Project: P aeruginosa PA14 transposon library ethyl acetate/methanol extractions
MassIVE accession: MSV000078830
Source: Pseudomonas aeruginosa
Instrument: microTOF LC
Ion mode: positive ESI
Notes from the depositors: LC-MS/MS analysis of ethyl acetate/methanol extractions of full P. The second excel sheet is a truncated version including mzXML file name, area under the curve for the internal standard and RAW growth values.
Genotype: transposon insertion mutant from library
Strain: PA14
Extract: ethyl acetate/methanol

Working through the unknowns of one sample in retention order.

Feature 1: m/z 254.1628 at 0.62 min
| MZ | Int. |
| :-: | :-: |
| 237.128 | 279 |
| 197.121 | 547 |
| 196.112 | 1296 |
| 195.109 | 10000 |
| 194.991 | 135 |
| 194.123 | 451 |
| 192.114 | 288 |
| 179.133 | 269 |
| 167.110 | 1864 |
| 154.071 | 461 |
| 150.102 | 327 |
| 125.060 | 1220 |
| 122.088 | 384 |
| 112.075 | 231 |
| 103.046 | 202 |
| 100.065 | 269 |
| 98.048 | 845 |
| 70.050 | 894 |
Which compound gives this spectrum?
Tentative composition C11H20N5O2+. This scan alone may not settle the call.
Structure candidates for C11H19N5O2 [M+H]+, most likely first: Verpacamide A, NC(N)=NCCCC1NC(=O)C2CCCN2C1=O, p=0.41; none of these, p=0.59
Fragment ions: 125.060 = C7H9O2+; 154.071 = C5H8N5O+

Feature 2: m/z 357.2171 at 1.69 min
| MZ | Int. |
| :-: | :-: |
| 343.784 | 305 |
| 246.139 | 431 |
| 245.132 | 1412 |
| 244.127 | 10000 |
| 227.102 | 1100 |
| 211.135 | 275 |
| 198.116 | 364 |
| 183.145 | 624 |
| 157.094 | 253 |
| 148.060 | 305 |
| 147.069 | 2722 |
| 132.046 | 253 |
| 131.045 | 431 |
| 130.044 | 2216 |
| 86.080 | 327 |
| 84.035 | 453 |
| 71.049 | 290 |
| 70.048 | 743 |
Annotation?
C16H29N4O5+; most likely C16H28N4O5 as [M+H]+. No structure assigned. This scan alone may not settle the call.
Structure candidates for C16H28N4O5 [M+H]+, most likely first: Ile-Pro-Gln, CCC(C)C(N)C(=O)N1CCCC1C(=O)NC(CCC(N)=O)C(=O)O, p=0.10; Leu-Pro-Gln, CC(C)CC(N)C(=O)N1CCCC1C(=O)NC(CCC(N)=O)C(=O)O, p=0.07; none of these, p=0.83
Fragment ions: 131.045 = C4H7N2O3+; 227.102 = C10H15N2O4+; 244.127 = C10H18N3O4+

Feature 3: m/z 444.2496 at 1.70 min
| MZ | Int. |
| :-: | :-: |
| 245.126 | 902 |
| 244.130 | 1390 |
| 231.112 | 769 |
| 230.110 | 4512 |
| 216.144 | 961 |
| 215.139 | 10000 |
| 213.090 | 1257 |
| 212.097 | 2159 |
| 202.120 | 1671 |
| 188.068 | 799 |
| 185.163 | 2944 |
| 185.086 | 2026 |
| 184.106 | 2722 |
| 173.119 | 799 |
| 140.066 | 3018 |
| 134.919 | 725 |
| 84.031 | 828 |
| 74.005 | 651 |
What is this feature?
C19H34N5O7+; most likely C19H33N5O7 as [M+H]+. No structure assigned. This scan alone may not settle the call.
Fragment ions: 188.068 = C6H10N3O4+; 202.120 = C8H16N3O3+; 215.139 = C10H19N2O3+; 245.126 = C9H17N4O4+

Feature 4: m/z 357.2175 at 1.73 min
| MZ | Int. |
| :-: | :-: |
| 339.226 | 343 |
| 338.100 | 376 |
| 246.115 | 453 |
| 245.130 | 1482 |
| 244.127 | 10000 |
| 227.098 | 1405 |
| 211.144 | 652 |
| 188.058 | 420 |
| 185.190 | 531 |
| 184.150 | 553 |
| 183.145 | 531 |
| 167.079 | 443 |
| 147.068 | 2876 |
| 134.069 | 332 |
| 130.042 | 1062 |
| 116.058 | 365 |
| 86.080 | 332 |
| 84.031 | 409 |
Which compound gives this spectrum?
C16H29N4O5+; most likely C16H28N4O5 as [M+H]+. No structure assigned. This scan alone may not settle the call.
Structure candidates for C16H28N4O5 [M+H]+, most likely first: Ile-Pro-Gln, CCC(C)C(N)C(=O)N1CCCC1C(=O)NC(CCC(N)=O)C(=O)O, p=0.10; Leu-Pro-Gln, CC(C)CC(N)C(=O)N1CCCC1C(=O)NC(CCC(N)=O)C(=O)O, p=0.07; none of these, p=0.83
Fragment ions: 185.190 = C12H25O+; 211.144 = C11H19N2O2+; 244.127 = C10H18N3O4+; 246.115 = C14H16NO3+

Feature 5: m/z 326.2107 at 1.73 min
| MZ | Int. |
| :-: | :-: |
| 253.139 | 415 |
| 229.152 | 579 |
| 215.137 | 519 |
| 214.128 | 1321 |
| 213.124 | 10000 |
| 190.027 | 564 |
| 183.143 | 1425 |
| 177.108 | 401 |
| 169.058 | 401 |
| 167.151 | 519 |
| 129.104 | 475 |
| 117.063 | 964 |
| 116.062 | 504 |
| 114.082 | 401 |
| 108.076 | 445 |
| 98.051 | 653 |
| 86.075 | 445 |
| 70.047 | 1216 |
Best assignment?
C16H28N3O4+; most likely C16H27N3O4 as [M+H]+. No structure assigned. This scan alone may not settle the call.
Structure candidates for C16H27N3O4 [M+H]+, most likely first: Ile-Pro-Pro, CCC(C)C(N)C(=O)N1CCCC1C(=O)N1CCCC1C(=O)O, p=0.25; Leu-Pro-Pro, CC(C)CC(N)C(=O)N1CCCC1C(=O)N1CCCC1C(=O)O, p=0.22; none of these, p=0.53
Fragment ions: 129.104 = C6H13N2O+; 213.124 = C10H17N2O3+; 215.137 = C10H19N2O3+; 229.152 = C11H21N2O3+ (C5H7NO lost)

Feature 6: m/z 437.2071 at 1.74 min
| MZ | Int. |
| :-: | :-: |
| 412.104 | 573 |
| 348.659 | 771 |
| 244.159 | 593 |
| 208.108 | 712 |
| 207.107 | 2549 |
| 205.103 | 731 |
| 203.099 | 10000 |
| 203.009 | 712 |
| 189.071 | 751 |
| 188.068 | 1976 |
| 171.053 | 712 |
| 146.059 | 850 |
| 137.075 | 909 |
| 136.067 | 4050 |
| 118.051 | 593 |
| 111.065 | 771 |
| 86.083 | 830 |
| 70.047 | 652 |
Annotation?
Ion formula C20H29N4O7+; adduct and structure open. This scan alone may not settle the call.

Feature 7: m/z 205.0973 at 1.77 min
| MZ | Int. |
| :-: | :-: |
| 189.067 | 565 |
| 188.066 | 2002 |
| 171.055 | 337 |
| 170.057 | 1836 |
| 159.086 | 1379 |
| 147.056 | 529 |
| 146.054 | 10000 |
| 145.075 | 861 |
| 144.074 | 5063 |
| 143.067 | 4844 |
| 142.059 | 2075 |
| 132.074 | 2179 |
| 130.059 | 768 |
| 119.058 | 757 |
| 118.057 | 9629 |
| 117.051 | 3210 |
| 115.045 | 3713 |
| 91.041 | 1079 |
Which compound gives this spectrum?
Tentative composition C11H13N2O2+. This scan alone may not settle the call. Some main peaks are unassigned, so the spectrum may be mixed.

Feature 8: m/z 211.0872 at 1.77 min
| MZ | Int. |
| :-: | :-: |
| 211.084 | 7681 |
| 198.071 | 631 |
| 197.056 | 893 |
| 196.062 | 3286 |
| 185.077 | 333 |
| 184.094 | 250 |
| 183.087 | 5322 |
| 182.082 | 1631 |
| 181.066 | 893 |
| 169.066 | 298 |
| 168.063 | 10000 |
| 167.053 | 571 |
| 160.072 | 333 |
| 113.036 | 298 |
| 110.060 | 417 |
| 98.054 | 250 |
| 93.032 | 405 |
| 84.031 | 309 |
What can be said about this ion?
Ion formula C13H11N2O+; adduct and structure open. This scan alone may not settle the call. Some main peaks are unassigned, so the spectrum may be mixed.

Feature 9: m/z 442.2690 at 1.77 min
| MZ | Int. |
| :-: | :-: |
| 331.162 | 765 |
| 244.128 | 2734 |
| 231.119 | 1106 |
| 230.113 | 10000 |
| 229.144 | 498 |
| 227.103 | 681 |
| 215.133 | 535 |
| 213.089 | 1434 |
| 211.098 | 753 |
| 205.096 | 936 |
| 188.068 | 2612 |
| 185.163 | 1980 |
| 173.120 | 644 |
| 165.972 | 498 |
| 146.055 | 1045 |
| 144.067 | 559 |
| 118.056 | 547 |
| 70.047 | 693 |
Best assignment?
Tentative composition C20H36N5O6+. This scan alone may not settle the call.
Fragment ions: 144.067 = C6H10NO3+; 146.055 = C4H8N3O3+; 188.068 = C6H10N3O4+; 205.096 = C11H13N2O2+; 227.103 = C10H15N2O4+; 230.113 = C9H16N3O4+; 244.128 = C10H18N3O4+

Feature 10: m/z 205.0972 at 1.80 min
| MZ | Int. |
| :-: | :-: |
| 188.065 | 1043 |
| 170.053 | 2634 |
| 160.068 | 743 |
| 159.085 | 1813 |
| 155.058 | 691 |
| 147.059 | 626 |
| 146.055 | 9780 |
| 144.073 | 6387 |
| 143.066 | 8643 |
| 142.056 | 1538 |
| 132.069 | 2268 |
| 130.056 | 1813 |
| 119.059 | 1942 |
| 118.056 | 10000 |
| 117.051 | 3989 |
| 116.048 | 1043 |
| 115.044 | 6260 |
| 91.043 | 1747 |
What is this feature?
Tentative composition C11H13N2O2+. This scan alone may not settle the call. Some main peaks are unassigned, so the spectrum may be mixed.

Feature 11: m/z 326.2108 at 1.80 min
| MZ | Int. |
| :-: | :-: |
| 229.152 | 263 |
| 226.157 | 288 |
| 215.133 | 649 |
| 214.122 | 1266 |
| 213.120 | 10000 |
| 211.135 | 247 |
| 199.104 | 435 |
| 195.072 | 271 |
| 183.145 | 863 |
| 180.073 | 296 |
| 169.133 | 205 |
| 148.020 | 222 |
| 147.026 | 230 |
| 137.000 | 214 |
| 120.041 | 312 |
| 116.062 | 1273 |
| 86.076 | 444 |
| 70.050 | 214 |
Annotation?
Tentative composition C16H28N3O4+. This scan alone may not settle the call. Some main peaks are unassigned, so the spectrum may be mixed.

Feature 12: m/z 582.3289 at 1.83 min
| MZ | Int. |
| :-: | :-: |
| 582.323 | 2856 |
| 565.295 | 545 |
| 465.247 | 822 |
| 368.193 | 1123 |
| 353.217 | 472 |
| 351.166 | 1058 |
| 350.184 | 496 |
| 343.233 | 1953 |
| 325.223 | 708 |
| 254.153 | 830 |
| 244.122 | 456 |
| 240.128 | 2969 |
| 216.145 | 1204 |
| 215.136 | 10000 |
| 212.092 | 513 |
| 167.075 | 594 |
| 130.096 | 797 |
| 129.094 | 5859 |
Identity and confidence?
C26H44N7O8+; most likely C26H43N7O8 as [M+H]+. No structure assigned. Likely class: Polypeptides. This scan alone may not settle the call.
Structure candidates for C26H43N7O8 [M+H]+, most likely first: CC(C)C(NC(=O)C1CCCN1C(=O)C(CCCCN)NC(=O)C(CCC(N)=O)NC(=O)C1CCC(=O)N1)C(=O)O (in silico), p=0.14; none of these, p=0.86
Fragment ions: 216.145 = C8H18N5O2+; 240.128 = C6H18N5O5+; 244.122 = C5H18N5O6+; 254.153 = C17H20NO+; 565.295 = C26H41N6O8+ (NH3 lost); 582.323 = C26H44N7O8+ precursor

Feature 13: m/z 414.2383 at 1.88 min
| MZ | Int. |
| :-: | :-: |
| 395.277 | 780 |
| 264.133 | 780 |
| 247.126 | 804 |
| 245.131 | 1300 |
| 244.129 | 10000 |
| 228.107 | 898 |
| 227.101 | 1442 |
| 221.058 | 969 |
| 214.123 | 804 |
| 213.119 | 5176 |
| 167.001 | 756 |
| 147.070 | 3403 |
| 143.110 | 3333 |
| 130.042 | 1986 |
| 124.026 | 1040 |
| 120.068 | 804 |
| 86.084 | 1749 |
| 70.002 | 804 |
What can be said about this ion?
C18H32N5O6+; most likely C18H31N5O6 as [M+H]+. No structure assigned. This scan alone may not settle the call.
Fragment ions: 213.119 = C5H17N4O5+; 228.107 = C8H14N5O3+; 244.129 = C10H18N3O4+; 247.126 = C10H19N2O5+

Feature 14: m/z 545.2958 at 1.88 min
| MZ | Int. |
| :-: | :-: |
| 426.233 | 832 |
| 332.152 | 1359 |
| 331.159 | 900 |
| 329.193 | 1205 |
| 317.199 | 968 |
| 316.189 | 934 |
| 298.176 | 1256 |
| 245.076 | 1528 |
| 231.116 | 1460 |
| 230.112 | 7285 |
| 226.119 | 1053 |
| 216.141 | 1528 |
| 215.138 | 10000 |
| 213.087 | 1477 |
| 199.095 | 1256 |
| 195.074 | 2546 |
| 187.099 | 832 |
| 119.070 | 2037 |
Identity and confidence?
C23H41N6O9+; most likely C23H40N6O9 as [M+H]+. No structure assigned. This scan alone may not settle the call.
Fragment ions: 119.070 = C5H11O3+; 215.138 = C10H19N2O3+; 226.119 = C10H16N3O3+; 298.176 = C14H24N3O4+; 426.233 = C19H32N5O6+

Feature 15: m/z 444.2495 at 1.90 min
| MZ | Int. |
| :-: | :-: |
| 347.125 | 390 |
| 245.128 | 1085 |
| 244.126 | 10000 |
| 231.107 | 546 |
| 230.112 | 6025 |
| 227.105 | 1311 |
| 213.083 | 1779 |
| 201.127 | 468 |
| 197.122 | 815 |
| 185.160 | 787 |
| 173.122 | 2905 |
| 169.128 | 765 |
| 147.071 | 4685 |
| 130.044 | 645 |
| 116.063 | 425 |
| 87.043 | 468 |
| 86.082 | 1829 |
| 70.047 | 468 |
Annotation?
C19H34N5O7+; most likely C19H33N5O7 as [M+H]+. No structure assigned. This scan alone may not settle the call.
Structure candidates for C19H33N5O7 [M+H]+, most likely first: CC(C)C(NC(=O)C(N)C(C)O)C(=O)N1CCCC1C(=O)NC(CCC(N)=O)C(=O)O (in silico), p=0.06; CCC(C)C(NC(=O)C(N)CO)C(=O)N1CCCC1C(=O)NC(CCC(N)=O)C(=O)O (in silico), p=0.04; none of these, p=0.90
Fragment ions: 87.043 = C4H7O2+; 197.122 = C5H17N4O4+; 201.127 = C14H17O+; 213.083 = C4H13N4O6+; 231.107 = C8H15N4O4+; 244.126 = C5H18N5O6+

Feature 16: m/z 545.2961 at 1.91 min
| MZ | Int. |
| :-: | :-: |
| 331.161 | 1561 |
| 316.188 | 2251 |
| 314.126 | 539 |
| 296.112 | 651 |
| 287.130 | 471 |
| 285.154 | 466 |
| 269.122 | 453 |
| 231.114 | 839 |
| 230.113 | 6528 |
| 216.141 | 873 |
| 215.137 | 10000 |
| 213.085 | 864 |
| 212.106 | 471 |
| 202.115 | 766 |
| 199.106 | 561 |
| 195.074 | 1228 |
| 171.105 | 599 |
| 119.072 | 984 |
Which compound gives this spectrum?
C23H41N6O9+; most likely C23H40N6O9 as [M+H]+. No structure assigned. Likely class: Carboxylic acids and derivatives. This scan alone may not settle the call.
Structure candidates for C23H40N6O9 [M+H]+, most likely first: CC(C)C(NC(=O)C1CCCN1C(=O)C(NC(=O)C(CCC(N)=O)NC(=O)C(N)C(C)O)C(C)O)C(=O)O (in silico), p=0.15; none of these, p=0.85
Fragment ions: 199.106 = C9H15N2O3+; 212.106 = C14H14NO+; 230.113 = C9H16N3O4+; 314.126 = C14H20NO7+

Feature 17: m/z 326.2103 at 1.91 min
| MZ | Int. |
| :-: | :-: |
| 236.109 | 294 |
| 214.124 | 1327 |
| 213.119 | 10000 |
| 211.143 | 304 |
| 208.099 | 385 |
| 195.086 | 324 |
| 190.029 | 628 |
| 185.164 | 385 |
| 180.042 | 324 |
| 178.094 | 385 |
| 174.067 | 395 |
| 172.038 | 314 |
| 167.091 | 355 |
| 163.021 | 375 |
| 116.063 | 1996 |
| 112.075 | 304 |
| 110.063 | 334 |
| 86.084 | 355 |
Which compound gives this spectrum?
Tentative composition C16H28N3O4+. This scan alone may not settle the call. Some main peaks are unassigned, so the spectrum may be mixed.

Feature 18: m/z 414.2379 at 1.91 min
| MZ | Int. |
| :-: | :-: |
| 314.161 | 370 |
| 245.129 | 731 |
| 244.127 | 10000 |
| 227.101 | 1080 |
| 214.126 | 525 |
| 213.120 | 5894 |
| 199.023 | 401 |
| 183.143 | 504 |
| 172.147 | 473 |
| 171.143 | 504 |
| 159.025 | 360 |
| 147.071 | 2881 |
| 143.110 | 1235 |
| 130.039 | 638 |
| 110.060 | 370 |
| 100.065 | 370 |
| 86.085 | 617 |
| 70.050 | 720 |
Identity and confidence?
C18H32N5O6+; most likely C18H31N5O6 as [M+H]+. No structure assigned. This scan alone may not settle the call.
Fragment ions: 130.039 = C7H4N3+; 213.120 = C5H17N4O5+

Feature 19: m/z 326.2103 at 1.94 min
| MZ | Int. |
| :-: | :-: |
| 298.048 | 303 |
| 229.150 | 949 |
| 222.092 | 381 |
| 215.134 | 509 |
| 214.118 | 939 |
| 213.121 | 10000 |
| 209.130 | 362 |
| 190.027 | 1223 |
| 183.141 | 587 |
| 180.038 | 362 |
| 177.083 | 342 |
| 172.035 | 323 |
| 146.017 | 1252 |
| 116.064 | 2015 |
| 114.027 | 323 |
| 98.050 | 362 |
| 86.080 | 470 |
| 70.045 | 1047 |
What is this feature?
C16H28N3O4+; most likely C16H27N3O4 as [M+H]+. No structure assigned. This scan alone may not settle the call.
Structure candidates for C16H27N3O4 [M+H]+, most likely first: Ile-Pro-Pro, CCC(C)C(N)C(=O)N1CCCC1C(=O)N1CCCC1C(=O)O, p=0.24; Leu-Pro-Pro, CC(C)CC(N)C(=O)N1CCCC1C(=O)N1CCCC1C(=O)O, p=0.23; none of these, p=0.53
Fragment ions: 213.121 = C10H17N2O3+; 214.118 = C9H16N3O3+

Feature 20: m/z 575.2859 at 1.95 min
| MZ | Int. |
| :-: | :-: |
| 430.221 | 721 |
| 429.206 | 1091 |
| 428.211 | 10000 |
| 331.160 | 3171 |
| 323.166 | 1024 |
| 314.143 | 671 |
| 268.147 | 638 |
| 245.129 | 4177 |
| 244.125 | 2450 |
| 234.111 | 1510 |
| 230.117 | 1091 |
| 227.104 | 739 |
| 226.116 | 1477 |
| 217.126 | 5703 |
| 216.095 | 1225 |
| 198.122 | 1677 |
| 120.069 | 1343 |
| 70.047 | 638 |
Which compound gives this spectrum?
Tentatively NC(=O)CCC(NC(=O)C1CCCN1C(=O)C1CCCN1C(=O)C(N)Cc1ccccc1)C(=O)NC(CO)C(=O)O or a related isomer (C27H38N6O8, [M+H]+). Likely class: Polypeptides. This scan alone may not settle the call.
Structure candidates for C27H38N6O8 [M+H]+, most likely first: NC(=O)CCC(NC(=O)C1CCCN1C(=O)C1CCCN1C(=O)C(N)Cc1ccccc1)C(=O)NC(CO)C(=O)O, p=0.64; none of these, p=0.36
Fragment ions: 226.116 = C5H16N5O5+; 230.117 = C14H16NO2+; 234.111 = C13H16NO3+; 244.125 = C5H18N5O6+; 245.129 = C14H17N2O2+; 268.147 = C16H18N3O+

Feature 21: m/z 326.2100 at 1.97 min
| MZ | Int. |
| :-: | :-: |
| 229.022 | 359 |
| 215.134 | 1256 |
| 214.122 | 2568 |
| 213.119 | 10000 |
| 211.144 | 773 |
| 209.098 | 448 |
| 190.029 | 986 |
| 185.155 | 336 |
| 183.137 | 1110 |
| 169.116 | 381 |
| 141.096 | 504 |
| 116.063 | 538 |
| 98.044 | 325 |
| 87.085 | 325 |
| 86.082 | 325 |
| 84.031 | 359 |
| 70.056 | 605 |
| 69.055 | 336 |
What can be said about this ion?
Tentative composition C16H28N3O4+. This scan alone may not settle the call. Some main peaks are unassigned, so the spectrum may be mixed.

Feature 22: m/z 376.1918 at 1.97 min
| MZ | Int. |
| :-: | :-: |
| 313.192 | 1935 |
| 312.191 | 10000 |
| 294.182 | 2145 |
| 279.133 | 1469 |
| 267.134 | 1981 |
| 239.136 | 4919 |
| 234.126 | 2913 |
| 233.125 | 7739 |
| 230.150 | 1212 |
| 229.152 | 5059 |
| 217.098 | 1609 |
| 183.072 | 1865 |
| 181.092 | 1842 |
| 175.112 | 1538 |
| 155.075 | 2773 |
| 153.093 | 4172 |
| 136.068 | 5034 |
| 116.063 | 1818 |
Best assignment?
Tentative composition C19H26N3O5+. This scan alone may not settle the call.
Structure candidates for C19H25N3O5 [M+H]+, most likely first: Pro-Tyr-Pro, O=C(NC(Cc1ccc(O)cc1)C(=O)N1CCCC1C(=O)O)C1CCCN1, p=0.21; none of these, p=0.79
Fragment ions: 153.093 = C9H13O2+; 175.112 = C12H15O+; 217.098 = C12H13N2O2+; 229.152 = C11H21N2O3+; 230.150 = C10H20N3O3+; 267.134 = C13H19N2O4+; 279.133 = C14H19N2O4+ (C5H7NO lost); 294.182 = C15H24N3O3+ (C4H2O2 lost)

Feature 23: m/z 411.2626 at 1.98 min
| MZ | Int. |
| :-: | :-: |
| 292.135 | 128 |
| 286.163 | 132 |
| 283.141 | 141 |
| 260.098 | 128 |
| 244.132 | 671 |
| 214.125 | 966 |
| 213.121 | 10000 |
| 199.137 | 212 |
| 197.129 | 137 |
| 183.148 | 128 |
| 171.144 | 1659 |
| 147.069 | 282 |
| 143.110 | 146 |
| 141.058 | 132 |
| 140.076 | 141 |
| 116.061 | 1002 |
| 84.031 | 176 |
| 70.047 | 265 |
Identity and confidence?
[M+H]+ of C20H34N4O5; probably CC(C)C(N)C(=O)NC(C(=O)N1CCCC1C(=O)N1CCCC1C(=O)O)C(C)C or a near isomer. Likely class: Polypeptides.
Structure candidates for C20H34N4O5 [M+H]+, most likely first: CC(C)C(N)C(=O)NC(C(=O)N1CCCC1C(=O)N1CCCC1C(=O)O)C(C)C, p=0.74; none of these, p=0.26
Fragment ions: 244.132 = C10H18N3O4+

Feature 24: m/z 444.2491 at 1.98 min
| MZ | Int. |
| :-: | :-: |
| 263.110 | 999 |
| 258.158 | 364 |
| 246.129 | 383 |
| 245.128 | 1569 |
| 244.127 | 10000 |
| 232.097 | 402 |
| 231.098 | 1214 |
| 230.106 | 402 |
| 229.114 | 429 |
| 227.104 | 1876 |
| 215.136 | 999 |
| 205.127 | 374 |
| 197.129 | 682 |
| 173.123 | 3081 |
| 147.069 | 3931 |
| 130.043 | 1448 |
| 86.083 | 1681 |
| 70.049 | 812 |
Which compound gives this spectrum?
C19H34N5O7+; most likely C19H33N5O7 as [M+H]+. No structure assigned. This scan alone may not settle the call.
Structure candidates for C19H33N5O7 [M+H]+, most likely first: CC(C)C(NC(=O)C(N)C(C)O)C(=O)N1CCCC1C(=O)NC(CCC(N)=O)C(=O)O (in silico), p=0.06; CCC(C)C(NC(=O)C(N)CO)C(=O)N1CCCC1C(=O)NC(CCC(N)=O)C(=O)O (in silico), p=0.04; none of these, p=0.90
Fragment ions: 197.129 = C10H17N2O2+; 227.104 = C10H15N2O4+; 229.114 = C5H17N4O6+; 230.106 = C11H12N5O+; 231.098 = C9H15N2O5+; 232.097 = C13H14NO3+; 263.110 = C11H19O7+

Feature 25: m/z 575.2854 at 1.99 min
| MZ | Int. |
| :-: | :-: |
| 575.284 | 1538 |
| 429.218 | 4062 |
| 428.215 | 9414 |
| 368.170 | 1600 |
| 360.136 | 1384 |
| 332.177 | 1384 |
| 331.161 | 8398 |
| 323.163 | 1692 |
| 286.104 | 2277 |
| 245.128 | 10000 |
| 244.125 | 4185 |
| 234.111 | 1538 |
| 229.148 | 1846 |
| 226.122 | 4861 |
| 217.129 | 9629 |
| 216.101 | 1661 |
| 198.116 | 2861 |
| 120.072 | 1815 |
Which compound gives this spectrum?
Tentatively NC(=O)CCC(NC(=O)C1CCCN1C(=O)C1CCCN1C(=O)C(N)Cc1ccccc1)C(=O)NC(CO)C(=O)O or a related isomer (C27H38N6O8, [M+H]+). This scan alone may not settle the call.
Structure candidates for C27H38N6O8 [M+H]+, most likely first: NC(=O)CCC(NC(=O)C1CCCN1C(=O)C1CCCN1C(=O)C(N)Cc1ccccc1)C(=O)NC(CO)C(=O)O, p=0.59; none of these, p=0.41
Fragment ions: 216.101 = C13H14NO2+; 217.129 = C8H17N4O3+; 226.122 = C15H16NO+; 244.125 = C5H18N5O6+; 245.128 = C14H17N2O2+; 286.104 = C11H16N3O6+; 360.136 = C14H22N3O8+; 575.284 = C27H39N6O8+ precursor
